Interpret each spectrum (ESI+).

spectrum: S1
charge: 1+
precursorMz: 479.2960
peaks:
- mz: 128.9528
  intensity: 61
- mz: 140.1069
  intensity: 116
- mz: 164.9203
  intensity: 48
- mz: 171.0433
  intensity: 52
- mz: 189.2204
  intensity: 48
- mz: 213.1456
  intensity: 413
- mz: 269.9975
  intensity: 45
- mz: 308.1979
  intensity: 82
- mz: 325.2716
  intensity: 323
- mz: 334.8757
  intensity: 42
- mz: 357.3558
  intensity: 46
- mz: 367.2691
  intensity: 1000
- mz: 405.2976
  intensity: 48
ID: By mass alone: 140.1069 C8H14NO+. No formula scored well. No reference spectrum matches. Elutes at 11.2 min.

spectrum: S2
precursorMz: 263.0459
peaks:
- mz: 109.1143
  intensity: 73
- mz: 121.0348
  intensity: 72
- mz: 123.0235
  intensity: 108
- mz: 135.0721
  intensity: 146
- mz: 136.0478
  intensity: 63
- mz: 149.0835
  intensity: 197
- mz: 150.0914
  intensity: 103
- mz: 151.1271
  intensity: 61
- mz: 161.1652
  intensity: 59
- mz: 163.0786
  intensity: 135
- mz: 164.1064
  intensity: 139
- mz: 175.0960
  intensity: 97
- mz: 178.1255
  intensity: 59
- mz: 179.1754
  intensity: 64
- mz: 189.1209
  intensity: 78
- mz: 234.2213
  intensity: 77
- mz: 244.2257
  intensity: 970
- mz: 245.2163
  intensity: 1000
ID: No formula scored well. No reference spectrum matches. Elutes at 11.1 min.

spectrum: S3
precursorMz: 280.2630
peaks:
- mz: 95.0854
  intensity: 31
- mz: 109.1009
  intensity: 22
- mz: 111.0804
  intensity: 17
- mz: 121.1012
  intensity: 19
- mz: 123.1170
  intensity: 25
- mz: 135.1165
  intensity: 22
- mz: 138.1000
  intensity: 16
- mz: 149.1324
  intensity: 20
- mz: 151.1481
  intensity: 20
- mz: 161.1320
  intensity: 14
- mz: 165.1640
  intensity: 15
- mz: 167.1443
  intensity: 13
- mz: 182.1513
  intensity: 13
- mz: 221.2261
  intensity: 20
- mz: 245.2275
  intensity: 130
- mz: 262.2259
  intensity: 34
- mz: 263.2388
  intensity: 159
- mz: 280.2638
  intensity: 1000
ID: Tentative composition C18H34NO+. Estimated probability 0.88. Elutes at 11.0 min.
Peaks:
- m/z 95.0854 C7H11+
- m/z 109.1009 C8H13+
- m/z 111.0804 C7H11O+
- m/z 121.1012 C9H13+
- m/z 123.1170 C9H15+
- m/z 135.1165 C10H15+
- m/z 149.1324 C11H17+
- m/z 151.1481 C11H19+
- m/z 165.1640 C12H21+
- m/z 221.2261 C16H29+ (loss of C2H5NO)
- m/z 245.2275 C18H29+ (loss of H2O + NH3)
- m/z 280.2638 C18H34NO+ precursor

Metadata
Source: Homo sapiens
MS platform: LTQ Orbitrap Velos
Study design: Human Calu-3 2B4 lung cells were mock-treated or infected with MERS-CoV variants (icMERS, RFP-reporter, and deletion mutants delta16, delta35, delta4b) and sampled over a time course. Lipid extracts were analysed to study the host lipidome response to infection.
Run details: treatment: MERS-CoV delta35 mutant infection; material: Calu-3 2B4 cells; method: lipidomics, positive mode; time: 18 hours
Project: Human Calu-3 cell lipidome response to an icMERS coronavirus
